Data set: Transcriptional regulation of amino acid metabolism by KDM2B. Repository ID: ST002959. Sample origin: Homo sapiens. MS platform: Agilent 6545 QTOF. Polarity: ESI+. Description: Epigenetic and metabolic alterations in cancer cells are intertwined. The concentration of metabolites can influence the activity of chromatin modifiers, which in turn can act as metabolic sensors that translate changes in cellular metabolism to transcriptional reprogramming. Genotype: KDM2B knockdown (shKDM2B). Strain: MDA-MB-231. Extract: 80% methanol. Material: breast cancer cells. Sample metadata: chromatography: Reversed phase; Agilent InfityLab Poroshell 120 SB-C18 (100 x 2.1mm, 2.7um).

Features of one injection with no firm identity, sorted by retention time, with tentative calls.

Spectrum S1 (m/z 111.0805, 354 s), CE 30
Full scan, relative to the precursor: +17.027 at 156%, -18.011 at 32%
55.0552 36 C4H7+ (C3H4O lost)
83.0862 24 C6H11+ (CO lost)
111.0811 100 C7H11O+ (precursor)
Call: Ion formula probably C7H11O+. (p = 0.53)

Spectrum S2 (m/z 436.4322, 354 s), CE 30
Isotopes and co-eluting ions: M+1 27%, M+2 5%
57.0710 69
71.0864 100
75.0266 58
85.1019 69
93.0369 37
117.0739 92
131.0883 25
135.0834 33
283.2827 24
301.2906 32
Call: Fragments with one fitting formula: 85.1019 C6H13+. Formula: undetermined. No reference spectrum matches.

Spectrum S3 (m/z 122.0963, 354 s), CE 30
79.0550 2 C6H7+ (C2H5N lost)
80.0503 2 C5H6N+ (C3H6 lost)
81.0707 2 C6H9+ (C2H3N lost)
84.9598 2
90.9037 2
95.0494 2
122.0969 100 C8H12N+ (precursor)
Call: The ion is C8H12N+. (p = 0.95)

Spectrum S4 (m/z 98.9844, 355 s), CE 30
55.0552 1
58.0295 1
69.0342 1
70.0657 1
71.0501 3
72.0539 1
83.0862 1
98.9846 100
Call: Formula: undetermined. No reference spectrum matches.

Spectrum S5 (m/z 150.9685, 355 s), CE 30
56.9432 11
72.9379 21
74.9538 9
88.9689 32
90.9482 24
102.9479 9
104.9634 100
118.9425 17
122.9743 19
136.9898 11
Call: Likely inorganic or metal-containing ion. (p = 0.80)

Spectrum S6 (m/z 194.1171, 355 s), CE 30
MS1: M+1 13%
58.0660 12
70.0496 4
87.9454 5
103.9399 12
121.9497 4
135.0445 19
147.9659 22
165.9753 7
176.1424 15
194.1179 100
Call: Ion formula probably C11H16NO2+. This scan alone may not settle the call.

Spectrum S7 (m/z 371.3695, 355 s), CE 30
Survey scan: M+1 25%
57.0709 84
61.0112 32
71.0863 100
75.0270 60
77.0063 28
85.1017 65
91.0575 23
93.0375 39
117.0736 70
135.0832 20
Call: Fragments with one fitting formula: 85.1017 C6H13+, 71.0863 C5H11+. Formula: undetermined. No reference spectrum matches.

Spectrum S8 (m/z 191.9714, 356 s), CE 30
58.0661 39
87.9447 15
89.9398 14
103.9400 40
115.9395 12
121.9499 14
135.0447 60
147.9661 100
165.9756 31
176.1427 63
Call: Likely inorganic or metal-containing ion. (p = 0.80)
